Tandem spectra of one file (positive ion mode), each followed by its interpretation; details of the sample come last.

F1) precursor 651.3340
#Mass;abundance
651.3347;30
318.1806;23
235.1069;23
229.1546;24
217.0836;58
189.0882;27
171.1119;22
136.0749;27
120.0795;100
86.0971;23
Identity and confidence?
Unknown. RT 3.5 min.

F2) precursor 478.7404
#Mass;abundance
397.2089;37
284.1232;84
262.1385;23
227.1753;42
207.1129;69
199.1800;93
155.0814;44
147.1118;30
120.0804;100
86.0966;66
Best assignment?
Low-mass fragments fit 155.0814 C7H11N2O2+, 147.1118 C6H15N2O2+, 86.0966 C5H12N+. RT 3.5 min.

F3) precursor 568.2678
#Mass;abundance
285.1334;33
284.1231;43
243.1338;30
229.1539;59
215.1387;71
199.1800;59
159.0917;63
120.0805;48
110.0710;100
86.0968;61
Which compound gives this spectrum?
Low-mass fragments fit 159.0917 C10H11N2+, 110.0710 C5H8N3+, 86.0968 C5H12N+. RT 3.6 min.

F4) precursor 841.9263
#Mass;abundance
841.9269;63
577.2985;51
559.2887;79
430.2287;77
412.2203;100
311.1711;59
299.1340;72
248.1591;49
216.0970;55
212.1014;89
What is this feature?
Unassigned. RT 3.6 min.

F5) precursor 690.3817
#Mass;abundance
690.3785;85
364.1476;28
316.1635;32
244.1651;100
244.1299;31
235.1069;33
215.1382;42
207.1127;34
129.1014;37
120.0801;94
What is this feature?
Unassigned. RT 3.7 min.

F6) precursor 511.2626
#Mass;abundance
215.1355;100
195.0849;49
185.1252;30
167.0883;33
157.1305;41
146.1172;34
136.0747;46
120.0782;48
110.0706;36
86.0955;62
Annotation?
Low-mass fragments fit 146.1172 C7H16NO2+, 110.0706 C5H8N3+, 86.0955 C5H12N+. RT 3.7 min.

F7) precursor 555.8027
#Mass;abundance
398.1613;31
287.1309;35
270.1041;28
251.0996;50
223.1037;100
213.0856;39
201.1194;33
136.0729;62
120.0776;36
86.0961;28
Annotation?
Low-mass fragments fit 86.0961 C5H12N+. RT 3.7 min.

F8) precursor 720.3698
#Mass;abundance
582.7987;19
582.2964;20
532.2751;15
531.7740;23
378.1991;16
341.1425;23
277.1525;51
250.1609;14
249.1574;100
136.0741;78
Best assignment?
Unknown. RT 3.7 min.

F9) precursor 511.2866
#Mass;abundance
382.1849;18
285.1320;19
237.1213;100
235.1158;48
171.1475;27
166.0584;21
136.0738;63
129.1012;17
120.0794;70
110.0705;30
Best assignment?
Low-mass fragments fit 110.0705 C5H8N3+. RT 3.7 min.

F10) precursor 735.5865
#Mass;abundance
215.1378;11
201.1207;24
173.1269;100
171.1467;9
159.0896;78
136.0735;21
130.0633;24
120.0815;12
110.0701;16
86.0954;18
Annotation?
Unassigned. RT 3.8 min.

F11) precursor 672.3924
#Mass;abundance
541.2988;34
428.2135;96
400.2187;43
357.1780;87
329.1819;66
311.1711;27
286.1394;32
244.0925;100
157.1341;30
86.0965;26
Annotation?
Low-mass fragments fit 86.0965 C5H12N+. RT 3.8 min.

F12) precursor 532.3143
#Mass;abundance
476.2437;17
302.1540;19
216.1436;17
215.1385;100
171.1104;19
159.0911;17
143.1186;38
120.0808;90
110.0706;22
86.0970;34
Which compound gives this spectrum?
Tentative composition C27H42N5O6+. RT 3.8 min.
Peak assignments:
  215.1385 C10H19N2O3+
  159.0911 C10H11N2+
  110.0706 C5H8N3+
  86.0970 C5H12N+

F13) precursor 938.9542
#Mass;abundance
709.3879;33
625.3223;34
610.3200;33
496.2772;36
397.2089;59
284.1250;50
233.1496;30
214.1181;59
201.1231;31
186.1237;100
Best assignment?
Not annotated. RT 3.8 min.

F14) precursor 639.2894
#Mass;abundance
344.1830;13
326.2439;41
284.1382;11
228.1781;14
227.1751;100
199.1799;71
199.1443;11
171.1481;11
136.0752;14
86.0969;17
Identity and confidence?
Low-mass fragments fit 136.0752 C8H10NO+, 86.0969 C5H12N+. RT 3.9 min.

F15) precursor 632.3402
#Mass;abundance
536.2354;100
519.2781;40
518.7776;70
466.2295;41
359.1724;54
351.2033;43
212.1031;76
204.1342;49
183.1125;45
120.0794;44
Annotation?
Not annotated. RT 3.9 min.

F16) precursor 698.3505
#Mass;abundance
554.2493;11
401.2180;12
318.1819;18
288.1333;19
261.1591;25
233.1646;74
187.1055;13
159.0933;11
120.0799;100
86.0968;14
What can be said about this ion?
Low-mass fragments fit 86.0968 C5H12N+. RT 3.9 min.

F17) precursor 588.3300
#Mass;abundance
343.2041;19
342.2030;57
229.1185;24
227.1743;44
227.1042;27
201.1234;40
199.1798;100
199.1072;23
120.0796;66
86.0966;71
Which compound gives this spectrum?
Low-mass fragments fit 86.0966 C5H12N+. RT 4.0 min.

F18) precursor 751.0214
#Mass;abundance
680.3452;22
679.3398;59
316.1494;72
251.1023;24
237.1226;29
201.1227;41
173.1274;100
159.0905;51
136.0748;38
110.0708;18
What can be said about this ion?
Low-mass fragments fit 159.0905 C10H11N2+, 110.0708 C5H8N3+. RT 4.1 min.

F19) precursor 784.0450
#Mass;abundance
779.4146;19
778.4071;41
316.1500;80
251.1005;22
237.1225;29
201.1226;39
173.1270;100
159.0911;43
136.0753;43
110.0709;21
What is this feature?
Low-mass fragments fit 159.0911 C10H11N2+, 136.0753 C8H10NO+, 110.0709 C5H8N3+. RT 4.2 min.

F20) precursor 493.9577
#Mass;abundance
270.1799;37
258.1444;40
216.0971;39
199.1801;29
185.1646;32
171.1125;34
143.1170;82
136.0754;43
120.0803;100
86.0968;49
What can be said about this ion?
Low-mass fragments fit 171.1125 C8H15N2O2+, 136.0754 C8H10NO+, 86.0968 C5H12N+. RT 4.3 min.

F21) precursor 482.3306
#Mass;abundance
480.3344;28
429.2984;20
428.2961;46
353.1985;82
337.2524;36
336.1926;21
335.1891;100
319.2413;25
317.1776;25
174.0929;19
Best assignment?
Tentative composition C27H48NO4S+. A better scan would help confirm this. RT 5.0 min.

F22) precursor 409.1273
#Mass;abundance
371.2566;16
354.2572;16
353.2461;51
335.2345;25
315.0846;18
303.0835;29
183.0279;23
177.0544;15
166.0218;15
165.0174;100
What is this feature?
Tentative composition C23H21O7+. RT 5.5 min.
Peak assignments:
  315.0846 C17H15O6+ (C6H6O lost)
  183.0279 C8H7O5+
  177.0544 C10H9O3+
  165.0174 C8H5O4+

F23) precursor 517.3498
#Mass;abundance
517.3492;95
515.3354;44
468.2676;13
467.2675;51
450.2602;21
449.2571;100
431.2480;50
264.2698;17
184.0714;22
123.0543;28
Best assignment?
Tentative composition C29H50NaO6+. Much of the strong signal is not assigned to this ion. RT 6.0 min.

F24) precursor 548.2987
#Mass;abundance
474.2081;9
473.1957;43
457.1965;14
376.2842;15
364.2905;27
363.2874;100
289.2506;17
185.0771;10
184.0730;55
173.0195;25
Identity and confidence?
No confident match or formula. RT 6.4 min.

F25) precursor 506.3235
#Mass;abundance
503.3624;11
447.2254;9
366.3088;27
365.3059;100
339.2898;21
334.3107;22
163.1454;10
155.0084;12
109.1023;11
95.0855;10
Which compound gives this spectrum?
Composition C25H49NO7P+; not identified further. RT 6.8 min.

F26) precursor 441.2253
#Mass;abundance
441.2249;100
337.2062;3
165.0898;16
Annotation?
[M+Na]+ of C24H34O6, probably COCC(Cc1ccc(OC)c(OC)c1)C(COC)Cc1ccc(OC)c(OC)c1. A better scan would help confirm this. RT 6.9 min.
Peak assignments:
  441.2249 C24H34NaO6+ (precursor)
  165.0898 C10H13O2+
Candidates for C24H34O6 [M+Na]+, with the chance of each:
  COCC(Cc1ccc(OC)c(OC)c1)C(COC)Cc1ccc(OC)c(OC)c1: 81%
  not listed: 19%

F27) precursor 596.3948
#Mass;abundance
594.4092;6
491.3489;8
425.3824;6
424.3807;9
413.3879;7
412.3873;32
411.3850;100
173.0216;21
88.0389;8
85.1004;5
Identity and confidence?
Tentative composition C36H54NO6+. Another ion of the same compound would help confirm this. RT 8.9 min.
Peak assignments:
  491.3489 C33H47O3+ (C3H7NO3 lost)
  411.3850 C29H49N+•
  88.0389 C3H6NO2+
  85.1004 C6H13+

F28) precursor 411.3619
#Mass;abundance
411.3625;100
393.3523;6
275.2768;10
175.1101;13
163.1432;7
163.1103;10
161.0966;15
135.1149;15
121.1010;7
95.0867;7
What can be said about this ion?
Tentative composition C29H47O+. Another ion of the same compound would help confirm this. RT 10.6 min.

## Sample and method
Organism or sample type: Mus musculus
Mass spectrometer: impact
Run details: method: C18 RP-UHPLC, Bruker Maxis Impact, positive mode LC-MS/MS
Keywords: GNPS, Metabolomics, mus musculus
